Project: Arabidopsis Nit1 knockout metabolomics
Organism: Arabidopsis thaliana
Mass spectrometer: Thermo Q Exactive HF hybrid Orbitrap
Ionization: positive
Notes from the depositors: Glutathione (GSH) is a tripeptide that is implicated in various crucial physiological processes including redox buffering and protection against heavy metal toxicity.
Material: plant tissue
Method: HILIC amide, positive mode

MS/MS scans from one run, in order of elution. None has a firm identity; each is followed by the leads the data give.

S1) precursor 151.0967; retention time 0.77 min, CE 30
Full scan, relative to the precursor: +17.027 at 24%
54.017	6
89.060	100	C4H9O2+ (C2H6O2 lost)
105.070	8
123.080	49
133.924	6
Call: Tentatively Triethylene glycol, OCCOCCOCCO (C6H14O4, [M+H]+). Estimated probability 0.67.
Chance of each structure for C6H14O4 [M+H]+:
Triethylene glycol, OCCOCCOCCO 0.67
something else 0.33

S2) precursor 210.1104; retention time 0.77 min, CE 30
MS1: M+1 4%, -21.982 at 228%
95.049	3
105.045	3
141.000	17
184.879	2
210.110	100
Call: Composition C9H17NNaO3+; not identified further. This ion alone may not settle the call.

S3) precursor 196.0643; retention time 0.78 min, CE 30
81.070	15	C6H9+ (H5NO4S lost)
84.045	20	C4H6NO+ (C2H8O3S lost)
95.086	20
196.065	100	C6H14NO4S+ precursor
Call: Best ion formula, uncertain: C6H14NO4S+. This scan alone may not settle the call. Estimated probability 0.87. The spectrum may be mixed.

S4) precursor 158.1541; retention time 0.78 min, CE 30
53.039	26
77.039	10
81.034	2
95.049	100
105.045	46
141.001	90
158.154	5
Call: Best ion formula, uncertain: C9H20NO+. This scan alone may not settle the call. Some main peaks are unassigned, so the spectrum may be mixed. The spectrum may be mixed.

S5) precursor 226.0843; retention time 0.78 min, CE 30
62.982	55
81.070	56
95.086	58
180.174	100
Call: Composition C9H17KNO3+; not identified further. This ion alone may not settle the call.

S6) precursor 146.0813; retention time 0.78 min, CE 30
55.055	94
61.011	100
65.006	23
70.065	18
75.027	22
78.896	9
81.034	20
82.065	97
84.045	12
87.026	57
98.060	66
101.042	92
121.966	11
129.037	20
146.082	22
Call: Composition C6H12NO3+; not identified further. The spectrum may be mixed.

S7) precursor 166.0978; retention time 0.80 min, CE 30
120.081	7
124.087	100	C6H10N3+ (C2H2O lost)
125.071	8	C6H9N2O+ (C2H3N lost)
166.098	40	C8H12N3O+ precursor
Call: C8H12N3O+; most likely C8H11N3O as [M+H]+. No structure assigned. Estimated probability 0.86.

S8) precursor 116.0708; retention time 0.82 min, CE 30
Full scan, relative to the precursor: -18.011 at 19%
65.042	2
70.065	100	C4H8N+ (CH2O2 lost)
74.097	5
116.071	23	C5H10NO2+ precursor
Call: C5H10NO2+; most likely C5H9NO2 as [M+H]+. No structure assigned. Estimated probability 0.78.
Chance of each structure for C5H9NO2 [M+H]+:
Proline, O=C(O)C1CCCN1 0.36
Allylglycine, C=CCC(N)C(=O)O 0.03
something else 0.61

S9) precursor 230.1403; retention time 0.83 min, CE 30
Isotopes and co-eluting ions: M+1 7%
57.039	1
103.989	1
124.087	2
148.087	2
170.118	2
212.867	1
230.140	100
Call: Composition C12H16N5+; not identified further. This scan alone may not settle the call.

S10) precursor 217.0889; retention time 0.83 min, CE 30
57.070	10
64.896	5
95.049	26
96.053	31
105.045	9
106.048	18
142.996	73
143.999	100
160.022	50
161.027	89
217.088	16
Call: Reads as magnesium adduct ion (MgC4H16N3O4Na+). Estimated probability 0.55.

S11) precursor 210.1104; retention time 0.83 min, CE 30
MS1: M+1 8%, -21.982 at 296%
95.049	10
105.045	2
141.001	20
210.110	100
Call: Composition C9H17NNaO3+; not identified further. This ion alone may not settle the call.

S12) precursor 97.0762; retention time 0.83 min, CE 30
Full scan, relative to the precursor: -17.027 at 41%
69.045	4	C3H5N2+ (C2H4 lost)
82.052	3
97.076	100	C5H9N2+ precursor
Call: C5H9N2+; most likely C5H8N2 as [M+H]+. No structure assigned. Estimated probability 0.84.
Chance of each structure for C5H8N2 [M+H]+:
2-ethyl-1H-imidazole, CCc1ncc[nH]1 0.18
1-ethylimidazole, CCn1ccnc1 0.05
5-ethyl-1H-imidazole, CCc1cnc[nH]1 0.04
something else 0.73

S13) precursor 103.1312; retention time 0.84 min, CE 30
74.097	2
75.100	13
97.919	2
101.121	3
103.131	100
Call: Composition C6H16N+; not identified further. The selected precursor is its M+1 isotope peak.

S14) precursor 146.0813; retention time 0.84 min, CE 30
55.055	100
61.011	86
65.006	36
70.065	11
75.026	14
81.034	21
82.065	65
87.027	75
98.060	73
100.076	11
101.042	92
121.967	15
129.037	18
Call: [M+H]+ of C6H11NO3; a weak lead is N-Isobutyrylglycine, CC(C)C(=O)NCC(=O)O or something close to it. The spectrum may be mixed.

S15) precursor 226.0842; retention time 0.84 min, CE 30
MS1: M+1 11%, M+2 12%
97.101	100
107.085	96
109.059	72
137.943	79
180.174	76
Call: Composition C9H17KNO3+; not identified further. This ion alone may not settle the call.

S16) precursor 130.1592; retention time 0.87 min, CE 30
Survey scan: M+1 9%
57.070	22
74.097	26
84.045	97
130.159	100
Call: Composition C8H20N+; not identified further.
